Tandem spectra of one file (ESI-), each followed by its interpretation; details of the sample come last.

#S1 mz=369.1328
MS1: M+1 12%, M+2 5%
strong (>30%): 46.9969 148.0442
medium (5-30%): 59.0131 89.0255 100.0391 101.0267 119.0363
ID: Tentative formulas, best first: C13H25N2O8S- 0.34. By mass alone: 59.0131 C2H3O2-. RT = 4.6 min

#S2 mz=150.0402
strong (>30%): 48.9933 [HO3-]
medium (5-30%): 46.9959 108.0233
ID: Best ion formula, uncertain: C4H8NO5-. RT = 4.6 min.
Ranked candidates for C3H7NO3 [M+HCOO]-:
- SERINE, NC(CO)C(=O)O, p=0.11
- something else, p=0.89

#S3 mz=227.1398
strong (>30%): 40.0206 [C2H2N-] 89.0228 [C3H5O3-] 130.0865 [C6H12NO2- (loss of C5H7NO)]
ID: C11H19N2O3-; most likely C11H20N2O3 as [M-H]-. No structure assigned. Likely class: Carboxylic acids and derivatives. A better scan would help confirm this. RT = 4.6 min.
Ranked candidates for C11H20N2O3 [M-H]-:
- Pro-ile, CCC(C)C(NC(=O)C1CCCN1)C(=O)O, p=0.23
- H-Ile-Pro-OH, CCC(C)C(N)C(=O)N1CCCC1C(=O)O, p=0.09
- something else, p=0.68

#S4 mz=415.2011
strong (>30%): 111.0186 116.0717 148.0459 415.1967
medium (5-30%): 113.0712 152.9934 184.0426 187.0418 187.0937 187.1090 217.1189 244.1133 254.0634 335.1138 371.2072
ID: By mass alone: 116.0717 C5H10NO2-, 111.0186 C4H3N2O2-. RT = 4.6 min

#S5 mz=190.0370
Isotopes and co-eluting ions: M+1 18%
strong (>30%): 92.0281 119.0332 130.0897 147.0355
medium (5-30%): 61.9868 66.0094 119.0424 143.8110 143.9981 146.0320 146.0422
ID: Best ion formula, uncertain: C7H4N5O2-. A better scan would help confirm this. Much of the strong signal is not assigned to this ion. RT = 4.6 min

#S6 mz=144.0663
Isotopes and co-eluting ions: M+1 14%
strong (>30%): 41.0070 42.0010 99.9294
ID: Best ion formula, uncertain: C6H10NO3-. Much of the strong signal is not assigned to this ion. RT = 4.6 min

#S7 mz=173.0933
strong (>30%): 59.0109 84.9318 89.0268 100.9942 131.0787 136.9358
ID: Best ion formula, uncertain: C7H13N2O3-. A better scan would help confirm this. Much of the strong signal is not assigned to this ion. The spectrum may be mixed. RT = 4.6 min

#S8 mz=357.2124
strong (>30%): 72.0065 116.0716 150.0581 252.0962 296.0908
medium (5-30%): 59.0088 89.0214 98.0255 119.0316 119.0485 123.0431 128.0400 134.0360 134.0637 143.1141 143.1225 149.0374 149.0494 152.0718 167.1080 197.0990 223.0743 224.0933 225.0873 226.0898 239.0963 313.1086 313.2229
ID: By mass alone: 116.0716 C5H10NO2-, 98.0255 C4H4NO2-. The spectrum may be mixed. RT = 4.6 min

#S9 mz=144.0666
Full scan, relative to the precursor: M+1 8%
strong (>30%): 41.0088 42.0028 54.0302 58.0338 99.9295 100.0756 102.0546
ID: [M-H]- of C6H11NO3; best candidate, uncertain: 4-acetamidobutanoate, CC(=O)NCCCC(=O)O. Much of the strong signal is not assigned to this ion. RT = 4.6 min

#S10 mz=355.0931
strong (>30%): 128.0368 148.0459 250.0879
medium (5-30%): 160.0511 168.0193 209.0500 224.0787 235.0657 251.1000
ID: Not annotated. RT = 4.7 min

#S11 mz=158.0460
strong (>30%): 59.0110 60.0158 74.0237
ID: Best ion formula, uncertain: C6H8NO4-. Another ion of the same compound would help confirm this. Much of the strong signal is not assigned to this ion. RT = 4.7 min

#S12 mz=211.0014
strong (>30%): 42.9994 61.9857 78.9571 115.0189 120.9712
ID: Ion formula C5H8O7P-; adduct and structure open. A better scan would help confirm this. Much of the strong signal is not assigned to this ion. RT = 4.7 min

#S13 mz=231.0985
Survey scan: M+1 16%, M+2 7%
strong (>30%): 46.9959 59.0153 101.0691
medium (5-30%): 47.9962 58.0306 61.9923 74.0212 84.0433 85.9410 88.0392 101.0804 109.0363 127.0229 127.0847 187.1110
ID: By mass alone: 88.0392 C3H6NO2-, 59.0153 C2H3O2-, 58.0306 C2H4NO-. RT = 4.7 min

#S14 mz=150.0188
strong (>30%): 48.9914 [HO3-]
medium (5-30%): 46.9949 61.9868 130.0865
ID: Best ion formula, uncertain: C5H5NNaO3-. Another ion of the same compound would help confirm this. The spectrum may be mixed. RT = 4.7 min

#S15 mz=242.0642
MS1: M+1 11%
strong (>30%): 61.9901 128.0353 [C5H6NO3-]
medium (5-30%): 59.0131 [C2H3O2-]
weak (<5%): 60.0158 74.0249 89.0228
ID: Best ion formula, uncertain: C8H13NNaO6-. Another ion of the same compound would help confirm this. RT = 4.7 min

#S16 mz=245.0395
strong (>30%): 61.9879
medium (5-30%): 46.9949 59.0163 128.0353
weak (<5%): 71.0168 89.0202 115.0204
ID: Tentative formulas, best first: C8H9N2O7- 0.11. RT = 4.7 min

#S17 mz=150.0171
strong (>30%): 48.9933 [HO3-]
medium (5-30%): 46.9949
ID: C5H5NNaO3-; most likely C5H7NO3 as [M+Na-2H]-. No structure assigned. Another ion of the same compound would help confirm this. The spectrum may be mixed. RT = 4.7 min

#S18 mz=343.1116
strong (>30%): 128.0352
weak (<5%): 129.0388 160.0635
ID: Tentative formulas, best first: C18H19N2O3S- 0.75. The first would be C18H20N2O3S as [M-H]-. RT = 4.7 min

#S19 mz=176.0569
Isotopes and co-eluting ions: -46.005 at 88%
strong (>30%): 42.0365 [C2H4N-] 43.0197 [C2H3O-] 61.9857 102.0575 [C4H8NO2- (loss of C2H2O3)]
ID: Best ion formula, uncertain: C6H10NO5-. A better scan would help confirm this. RT = 4.7 min

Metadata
Organism or sample type: Homo sapiens
Mass spectrometer: ABI Sciex 6600 TripleTOF
Run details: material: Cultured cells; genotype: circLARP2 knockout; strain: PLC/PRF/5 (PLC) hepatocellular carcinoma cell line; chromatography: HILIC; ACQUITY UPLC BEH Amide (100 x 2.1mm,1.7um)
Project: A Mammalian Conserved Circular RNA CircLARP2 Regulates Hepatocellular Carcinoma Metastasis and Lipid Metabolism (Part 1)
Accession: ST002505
